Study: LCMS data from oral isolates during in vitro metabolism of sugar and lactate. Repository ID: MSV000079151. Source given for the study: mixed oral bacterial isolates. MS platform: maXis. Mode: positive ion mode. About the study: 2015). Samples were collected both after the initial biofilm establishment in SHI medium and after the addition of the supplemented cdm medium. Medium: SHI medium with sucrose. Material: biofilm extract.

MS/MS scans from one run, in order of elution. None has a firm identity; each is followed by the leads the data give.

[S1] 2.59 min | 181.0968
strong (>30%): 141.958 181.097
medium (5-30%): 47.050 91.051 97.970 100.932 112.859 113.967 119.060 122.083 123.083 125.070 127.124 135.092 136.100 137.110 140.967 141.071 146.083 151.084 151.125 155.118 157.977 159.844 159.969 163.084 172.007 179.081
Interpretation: Best ion formula, uncertain: C9H13N2O2+. A better scan would help confirm this.

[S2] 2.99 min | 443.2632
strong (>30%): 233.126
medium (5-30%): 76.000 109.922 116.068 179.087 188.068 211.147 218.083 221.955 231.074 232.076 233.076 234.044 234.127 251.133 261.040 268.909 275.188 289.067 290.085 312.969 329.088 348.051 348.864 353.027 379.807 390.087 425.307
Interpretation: Best ion formula, uncertain: C22H36N4NaO4+. A better scan would help confirm this.
Peak formulas, by exact mass: 179.087: C14H11+; 251.133: C11H20N2NaO3+; 275.188: C15H23N4O+

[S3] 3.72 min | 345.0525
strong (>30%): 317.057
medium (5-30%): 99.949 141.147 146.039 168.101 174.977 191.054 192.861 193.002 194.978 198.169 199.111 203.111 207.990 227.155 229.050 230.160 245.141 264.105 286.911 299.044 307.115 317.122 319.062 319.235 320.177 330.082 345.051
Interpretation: Mass differences fit CO to 317.057, CH2O2 to 299.044.

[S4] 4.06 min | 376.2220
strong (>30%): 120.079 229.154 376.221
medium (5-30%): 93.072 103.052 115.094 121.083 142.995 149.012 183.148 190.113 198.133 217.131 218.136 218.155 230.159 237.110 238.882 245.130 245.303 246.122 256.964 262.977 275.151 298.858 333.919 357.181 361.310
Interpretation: Best ion formula, uncertain: C20H30N3O4+.
Peak formulas, by exact mass: 103.052: C8H7+; 120.079: C8H10N+; 183.148: C10H19N2O+; 218.136: C10H20NO4+; 218.155: C14H20NO+; 229.154: C11H21N2O3+; 237.110: C13H17O4+; 246.122: C13H16N3O2+; 376.221: C20H30N3O4+ precursor
Chance of each structure for C20H29N3O4 [M+H]+: Phe-Pro-Ile, CCC(C)C(NC(=O)C1CCCN1C(=O)C(N)Cc1ccccc1)C(=O)O 0.38; CC(C)C(NC(=O)C1CCN(C(=O)C(N)Cc2ccccc2)CC1)C(=O)O 0.06; none of these 0.56

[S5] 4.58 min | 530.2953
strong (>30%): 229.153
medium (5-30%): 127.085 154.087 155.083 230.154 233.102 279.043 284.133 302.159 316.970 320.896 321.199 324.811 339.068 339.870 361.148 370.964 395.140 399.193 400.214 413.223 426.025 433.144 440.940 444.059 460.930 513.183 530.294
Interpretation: C27H40N5O6+; most likely C27H39N5O6 as [M+H]+. No structure assigned. A better scan would help confirm this.
Peak formulas, by exact mass: 154.087: C8H12NO2+; 155.083: C7H11N2O2+; 229.153: C11H21N2O3+; 284.133: C11H18N5O4+; 361.148: C17H21N4O5+; 399.193: C22H27N2O5+; 530.294: C27H40N5O6+ precursor
Chance of each structure for C27H39N5O6 [M+H]+: CCC(C)C(NC(=O)C1CCCN1C(=O)C(Cc1ccccc1)NC(=O)C1CCCN1C(=O)CN)C(=O)O 0.36; CC(C)CC(NC(=O)C1CCCN1C(=O)C(Cc1ccccc1)NC(=O)C1CCCN1C(=O)CN)C(=O)O 0.15; none of these 0.49

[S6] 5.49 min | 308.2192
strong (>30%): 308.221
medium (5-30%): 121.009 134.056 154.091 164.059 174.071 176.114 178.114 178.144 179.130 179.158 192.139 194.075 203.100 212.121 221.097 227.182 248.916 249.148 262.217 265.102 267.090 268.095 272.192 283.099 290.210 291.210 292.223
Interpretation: Best ion formula, uncertain: C18H30NO3+. A better scan would help confirm this.

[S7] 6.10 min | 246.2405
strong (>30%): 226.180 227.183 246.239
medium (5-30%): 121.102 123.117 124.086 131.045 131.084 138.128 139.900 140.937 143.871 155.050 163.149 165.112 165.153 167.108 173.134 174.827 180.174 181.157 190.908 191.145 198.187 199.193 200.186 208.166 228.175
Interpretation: Not annotated.

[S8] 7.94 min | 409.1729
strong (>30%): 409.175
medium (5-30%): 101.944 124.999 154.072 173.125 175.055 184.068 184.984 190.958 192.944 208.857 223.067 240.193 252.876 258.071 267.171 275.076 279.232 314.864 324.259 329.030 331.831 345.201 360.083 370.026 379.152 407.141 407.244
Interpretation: Best ion formula, uncertain: C21H26N2NaO5+. This ion alone may not settle the call.

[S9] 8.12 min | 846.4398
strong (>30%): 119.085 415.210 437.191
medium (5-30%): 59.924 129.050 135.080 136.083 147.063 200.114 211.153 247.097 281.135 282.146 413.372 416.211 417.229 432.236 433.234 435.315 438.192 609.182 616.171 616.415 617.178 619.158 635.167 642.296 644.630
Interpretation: Best ion formula, uncertain: C48H64NO12+. This ion alone may not settle the call.
Peak formulas, by exact mass: 119.085: C9H11+; 135.080: C9H11O+; 147.063: C6H11O4+; 247.097: C14H15O4+; 281.135: C15H21O5+; 282.146: C18H20NO2+; 413.372: C29H49O+; 415.210: C24H31O6+; 433.234: C28H33O4+; 642.296: C34H44NO11+

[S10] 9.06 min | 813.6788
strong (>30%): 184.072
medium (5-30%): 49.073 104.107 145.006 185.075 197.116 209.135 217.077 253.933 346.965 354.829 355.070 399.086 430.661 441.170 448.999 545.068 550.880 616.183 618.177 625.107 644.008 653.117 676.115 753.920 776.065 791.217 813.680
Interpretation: Best ion formula, uncertain: C47H94N2O6P+. A better scan would help confirm this. Much of the strong signal is not assigned to this ion.

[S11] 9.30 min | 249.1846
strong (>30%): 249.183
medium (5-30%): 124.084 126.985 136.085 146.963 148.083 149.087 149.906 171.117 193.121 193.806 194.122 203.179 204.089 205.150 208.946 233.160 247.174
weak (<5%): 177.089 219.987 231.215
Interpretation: Mass differences fit CH2O2 to 203.179, C4H8 to 193.121.

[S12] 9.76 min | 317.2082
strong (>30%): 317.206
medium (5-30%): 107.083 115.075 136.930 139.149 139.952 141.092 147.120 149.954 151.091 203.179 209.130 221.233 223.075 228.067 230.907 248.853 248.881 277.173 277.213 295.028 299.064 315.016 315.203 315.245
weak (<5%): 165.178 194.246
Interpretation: Best ion formula, uncertain: C18H30NaO3+. This ion alone may not settle the call.

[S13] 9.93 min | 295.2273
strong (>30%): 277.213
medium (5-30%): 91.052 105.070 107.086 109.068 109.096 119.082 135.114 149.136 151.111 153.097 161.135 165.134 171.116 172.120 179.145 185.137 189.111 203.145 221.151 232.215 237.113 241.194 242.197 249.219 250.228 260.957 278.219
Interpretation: The ion is C18H31O3+. Much of the strong signal is not assigned to this ion.

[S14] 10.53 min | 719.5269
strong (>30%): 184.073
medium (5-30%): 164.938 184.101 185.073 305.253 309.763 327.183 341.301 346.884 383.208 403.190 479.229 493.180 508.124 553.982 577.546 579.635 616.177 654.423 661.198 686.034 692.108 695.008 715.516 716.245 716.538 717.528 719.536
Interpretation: A weak lead: PC 30:2, C38H72NO8P, [M+NH4]+. A better scan would help confirm this.
Peak formulas, by exact mass: 184.073: C5H15NO4P+; 341.301: C21H41O3+; 719.536: C38H76N2O8P+ precursor

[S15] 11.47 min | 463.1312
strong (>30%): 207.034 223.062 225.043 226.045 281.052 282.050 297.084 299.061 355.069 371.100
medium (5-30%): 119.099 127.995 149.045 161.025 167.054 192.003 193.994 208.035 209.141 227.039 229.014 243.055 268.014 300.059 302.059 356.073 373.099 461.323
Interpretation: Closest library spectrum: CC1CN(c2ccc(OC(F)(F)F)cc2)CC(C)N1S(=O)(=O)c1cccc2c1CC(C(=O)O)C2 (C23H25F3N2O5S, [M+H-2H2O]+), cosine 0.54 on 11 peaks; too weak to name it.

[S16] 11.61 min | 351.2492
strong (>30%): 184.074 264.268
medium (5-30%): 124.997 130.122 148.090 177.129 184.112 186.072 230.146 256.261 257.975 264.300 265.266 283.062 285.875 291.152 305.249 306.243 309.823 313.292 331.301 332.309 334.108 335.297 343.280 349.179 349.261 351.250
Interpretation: Ranked ion formulas (unconfirmed): C20H35N2OS+ (score 0.10, explains 42%).

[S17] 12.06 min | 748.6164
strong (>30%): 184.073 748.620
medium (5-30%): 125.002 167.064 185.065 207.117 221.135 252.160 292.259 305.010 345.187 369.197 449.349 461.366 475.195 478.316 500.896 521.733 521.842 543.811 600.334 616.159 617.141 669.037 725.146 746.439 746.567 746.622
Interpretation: Best ion formula, uncertain: C42H87NO7P+. A better scan would help confirm this.

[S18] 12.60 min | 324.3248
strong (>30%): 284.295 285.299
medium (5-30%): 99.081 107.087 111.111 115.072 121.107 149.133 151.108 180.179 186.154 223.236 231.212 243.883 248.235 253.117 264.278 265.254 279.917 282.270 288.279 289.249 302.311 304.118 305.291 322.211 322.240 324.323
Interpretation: Ranked ion formulas (unconfirmed): C21H42NO+ (score 0.14, explains 29%).

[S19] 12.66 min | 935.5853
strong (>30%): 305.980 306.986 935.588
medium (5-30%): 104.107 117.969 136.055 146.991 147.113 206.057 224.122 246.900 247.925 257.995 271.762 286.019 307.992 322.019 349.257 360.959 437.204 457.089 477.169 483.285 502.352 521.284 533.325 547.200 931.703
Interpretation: Small ions: 104.107 C5H14NO+.
